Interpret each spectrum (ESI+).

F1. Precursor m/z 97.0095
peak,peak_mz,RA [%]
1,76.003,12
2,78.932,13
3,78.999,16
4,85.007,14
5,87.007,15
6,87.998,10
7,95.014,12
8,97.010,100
Ion formula probably C2H3F2O2+. Observed at 884 s.

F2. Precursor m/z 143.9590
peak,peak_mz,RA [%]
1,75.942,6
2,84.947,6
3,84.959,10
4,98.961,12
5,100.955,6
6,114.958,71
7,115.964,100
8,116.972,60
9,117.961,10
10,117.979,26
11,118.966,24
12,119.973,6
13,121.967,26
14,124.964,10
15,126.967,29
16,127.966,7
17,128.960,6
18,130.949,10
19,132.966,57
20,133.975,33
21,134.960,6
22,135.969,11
Reads as inorganic or metal-containing ion. Estimated probability 0.80. Observed at 885 s.

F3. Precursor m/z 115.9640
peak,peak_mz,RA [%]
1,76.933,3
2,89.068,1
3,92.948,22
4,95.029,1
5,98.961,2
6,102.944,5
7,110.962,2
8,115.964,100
Reads as inorganic or metal-containing ion. Estimated probability 0.80. Observed at 885 s.

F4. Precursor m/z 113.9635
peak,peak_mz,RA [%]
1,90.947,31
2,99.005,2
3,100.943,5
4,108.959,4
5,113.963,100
Reads as inorganic or metal-containing ion. Estimated probability 0.80. Observed at 892 s.

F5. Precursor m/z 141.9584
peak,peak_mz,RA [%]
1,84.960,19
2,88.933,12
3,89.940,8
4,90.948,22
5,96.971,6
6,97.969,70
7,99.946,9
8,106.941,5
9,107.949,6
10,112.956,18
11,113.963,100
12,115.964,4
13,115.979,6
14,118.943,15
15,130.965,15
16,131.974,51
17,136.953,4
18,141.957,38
Reads as inorganic or metal-containing ion. Estimated probability 0.80. Observed at 892 s.

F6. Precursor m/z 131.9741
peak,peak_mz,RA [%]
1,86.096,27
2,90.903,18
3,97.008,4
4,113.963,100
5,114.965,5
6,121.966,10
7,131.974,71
Reads as inorganic or metal-containing ion. Estimated probability 0.80. Observed at 893 s.

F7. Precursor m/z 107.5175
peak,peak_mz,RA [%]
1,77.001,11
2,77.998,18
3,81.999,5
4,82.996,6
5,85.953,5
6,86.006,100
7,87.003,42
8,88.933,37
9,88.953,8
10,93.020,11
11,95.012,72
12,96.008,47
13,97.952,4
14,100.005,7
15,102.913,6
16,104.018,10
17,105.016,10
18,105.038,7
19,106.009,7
No annotation. Observed at 894 s.

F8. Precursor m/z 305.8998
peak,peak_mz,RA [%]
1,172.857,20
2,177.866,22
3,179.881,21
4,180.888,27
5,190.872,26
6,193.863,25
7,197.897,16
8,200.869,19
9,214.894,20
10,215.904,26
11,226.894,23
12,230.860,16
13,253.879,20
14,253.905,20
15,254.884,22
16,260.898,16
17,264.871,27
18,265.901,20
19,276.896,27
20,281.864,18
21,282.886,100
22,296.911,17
Reads as inorganic or metal-containing ion. Estimated probability 0.65. Observed at 894 s.

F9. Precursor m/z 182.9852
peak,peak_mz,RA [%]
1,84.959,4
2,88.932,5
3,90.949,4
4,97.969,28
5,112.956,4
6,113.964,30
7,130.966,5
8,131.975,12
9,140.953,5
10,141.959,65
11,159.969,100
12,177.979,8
Reads as inorganic or metal-containing ion. Estimated probability 0.80. Observed at 896 s.

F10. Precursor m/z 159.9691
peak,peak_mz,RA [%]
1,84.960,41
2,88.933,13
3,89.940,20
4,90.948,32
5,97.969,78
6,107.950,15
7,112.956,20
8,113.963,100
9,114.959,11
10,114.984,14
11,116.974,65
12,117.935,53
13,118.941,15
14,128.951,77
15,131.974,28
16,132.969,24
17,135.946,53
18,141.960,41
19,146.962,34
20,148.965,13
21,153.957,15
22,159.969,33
Reads as inorganic or metal-containing ion. Estimated probability 0.80. Observed at 897 s.

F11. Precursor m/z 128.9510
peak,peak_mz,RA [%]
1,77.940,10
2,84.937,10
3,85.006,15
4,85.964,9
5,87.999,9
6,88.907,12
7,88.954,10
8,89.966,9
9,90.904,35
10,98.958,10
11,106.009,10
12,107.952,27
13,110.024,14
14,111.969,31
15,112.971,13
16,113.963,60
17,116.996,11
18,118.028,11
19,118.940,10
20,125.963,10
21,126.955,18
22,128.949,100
Reads as inorganic or metal-containing ion. Estimated probability 0.65. Observed at 897 s.

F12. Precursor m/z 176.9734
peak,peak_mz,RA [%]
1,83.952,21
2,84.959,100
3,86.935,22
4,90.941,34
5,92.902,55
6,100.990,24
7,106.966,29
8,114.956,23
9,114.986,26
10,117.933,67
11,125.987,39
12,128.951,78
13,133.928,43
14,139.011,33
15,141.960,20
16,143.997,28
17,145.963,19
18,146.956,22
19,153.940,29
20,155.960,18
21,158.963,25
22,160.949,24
Reads as inorganic or metal-containing ion. Estimated probability 0.65. Observed at 899 s.

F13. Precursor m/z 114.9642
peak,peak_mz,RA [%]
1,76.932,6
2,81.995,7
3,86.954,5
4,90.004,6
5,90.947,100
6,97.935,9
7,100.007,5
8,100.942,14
Reads as inorganic or metal-containing ion. Estimated probability 0.80. Observed at 899 s.

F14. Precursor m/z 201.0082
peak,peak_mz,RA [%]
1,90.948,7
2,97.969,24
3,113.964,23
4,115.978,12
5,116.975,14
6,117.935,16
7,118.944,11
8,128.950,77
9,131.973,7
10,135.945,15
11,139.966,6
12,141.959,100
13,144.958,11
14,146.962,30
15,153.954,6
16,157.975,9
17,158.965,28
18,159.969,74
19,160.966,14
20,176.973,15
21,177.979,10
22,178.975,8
Reads as inorganic or metal-containing ion. Estimated probability 0.80. Observed at 899 s.

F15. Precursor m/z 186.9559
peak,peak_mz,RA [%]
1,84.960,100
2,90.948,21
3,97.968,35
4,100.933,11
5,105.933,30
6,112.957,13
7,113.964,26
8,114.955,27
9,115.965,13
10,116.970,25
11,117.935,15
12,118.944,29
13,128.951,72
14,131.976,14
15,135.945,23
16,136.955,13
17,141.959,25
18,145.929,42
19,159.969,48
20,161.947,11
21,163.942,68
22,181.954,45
Reads as inorganic or metal-containing ion. Estimated probability 0.80. Observed at 899 s.

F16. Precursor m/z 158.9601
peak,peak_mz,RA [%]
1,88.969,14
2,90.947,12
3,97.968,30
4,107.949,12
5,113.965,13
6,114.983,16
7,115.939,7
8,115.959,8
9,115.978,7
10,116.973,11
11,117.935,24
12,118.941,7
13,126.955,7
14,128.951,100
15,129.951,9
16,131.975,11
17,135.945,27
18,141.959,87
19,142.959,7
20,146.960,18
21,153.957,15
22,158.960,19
Reads as inorganic or metal-containing ion. Estimated probability 0.80. Observed at 900 s.

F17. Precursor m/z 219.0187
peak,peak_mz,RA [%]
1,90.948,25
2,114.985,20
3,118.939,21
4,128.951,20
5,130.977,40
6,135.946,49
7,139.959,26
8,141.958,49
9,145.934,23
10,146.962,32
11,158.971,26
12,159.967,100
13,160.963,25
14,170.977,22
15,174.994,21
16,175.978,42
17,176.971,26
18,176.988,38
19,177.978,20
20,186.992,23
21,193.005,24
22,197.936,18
Reads as inorganic or metal-containing ion. Estimated probability 0.65. Observed at 900 s.

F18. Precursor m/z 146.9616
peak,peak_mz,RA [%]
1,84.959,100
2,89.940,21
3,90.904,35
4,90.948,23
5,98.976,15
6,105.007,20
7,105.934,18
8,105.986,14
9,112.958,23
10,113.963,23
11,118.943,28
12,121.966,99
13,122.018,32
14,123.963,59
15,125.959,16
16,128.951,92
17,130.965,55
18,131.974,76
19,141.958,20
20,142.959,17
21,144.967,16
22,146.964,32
Reads as inorganic or metal-containing ion. Estimated probability 0.65. Observed at 901 s.

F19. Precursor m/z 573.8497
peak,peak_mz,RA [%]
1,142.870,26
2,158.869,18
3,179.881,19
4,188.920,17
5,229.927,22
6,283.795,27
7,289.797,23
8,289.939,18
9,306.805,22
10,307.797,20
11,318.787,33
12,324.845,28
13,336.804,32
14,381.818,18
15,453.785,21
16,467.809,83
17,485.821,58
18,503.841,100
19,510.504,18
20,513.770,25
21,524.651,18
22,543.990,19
Reads as inorganic or metal-containing ion. Estimated probability 0.65. Observed at 901 s.

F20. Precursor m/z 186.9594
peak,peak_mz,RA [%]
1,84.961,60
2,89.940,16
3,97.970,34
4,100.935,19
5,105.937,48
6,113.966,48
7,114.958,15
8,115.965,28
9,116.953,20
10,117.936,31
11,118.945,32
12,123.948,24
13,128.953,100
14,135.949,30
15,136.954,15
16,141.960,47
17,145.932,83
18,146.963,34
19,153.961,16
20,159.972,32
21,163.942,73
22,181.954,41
Reads as inorganic or metal-containing ion. Estimated probability 0.80. Observed at 902 s.

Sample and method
Species: Homo sapiens
Acquired on: maXis 4G
Preparation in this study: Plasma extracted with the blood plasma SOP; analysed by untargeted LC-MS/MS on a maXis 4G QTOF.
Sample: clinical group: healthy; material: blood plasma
Title: Nobel twin study blood plasma
Tags: blood, serum, twins, NAFLD, Cirrhosis
MassIVE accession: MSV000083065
